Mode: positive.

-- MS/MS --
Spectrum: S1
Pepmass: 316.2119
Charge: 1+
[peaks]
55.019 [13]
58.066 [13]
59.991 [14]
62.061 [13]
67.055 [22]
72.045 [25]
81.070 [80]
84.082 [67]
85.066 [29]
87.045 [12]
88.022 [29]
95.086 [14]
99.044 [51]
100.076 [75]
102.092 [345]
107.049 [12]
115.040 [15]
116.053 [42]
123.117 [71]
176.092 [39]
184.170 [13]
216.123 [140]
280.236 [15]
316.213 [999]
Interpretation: Ion C16H30NO5+, likely [M+H]+ of C16H29NO5; structure open. (p = 0.80). Retention time: 3.1 min.
Assigned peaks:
  316.213 C16H30NO5+ (precursor)
  216.123 C10H18NO4+
  176.092 C7H14NO4+
  123.117 C9H15+
  115.040 C5H7O3+
  102.092 C5H12NO+
  100.076 C5H10NO+
  99.044 C5H7O2+
  95.086 C7H11+
  85.066 C5H9O+
  84.082 C5H10N+
  81.070 C6H9+
  72.045 C3H6NO+
  67.055 C5H7+
Ranked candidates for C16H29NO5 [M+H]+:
  COC(=O)CCC(=O)OCCN1C(C)(C)CC(O)CC1(C)C, p=37%
  C=C(CC(=O)OC)OOCCN1C(C)(C)CC(O)CC1(C)C, p=33%
  other, p=30%

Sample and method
Sample origin: Homo sapiens
Acquired on: Thermo Q Exactive HF hybrid Orbitrap
Material: feces
Time: infancy
Clinical group: not peanut allergic (tolerant)
Sample metadata: chromatography: HILIC; SeQuant ZIC-pHILIC (150 x 2.1 mm,5um); allergic infant: Tolerant infant
Dataset: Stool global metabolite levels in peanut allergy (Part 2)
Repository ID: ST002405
